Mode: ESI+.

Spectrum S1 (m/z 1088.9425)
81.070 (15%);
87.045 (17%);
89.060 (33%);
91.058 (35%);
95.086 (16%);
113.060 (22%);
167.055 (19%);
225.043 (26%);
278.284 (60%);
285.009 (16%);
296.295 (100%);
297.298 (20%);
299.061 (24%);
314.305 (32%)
Low-mass fragments fit 89.060 C4H9O2+, 87.045 C4H7O2+, 81.070 C6H9+. tR 64.6 min.

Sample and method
Organism: Theonella swinhoei
Acquired on: Q Exactive
Strain: yellow chemotype
Study: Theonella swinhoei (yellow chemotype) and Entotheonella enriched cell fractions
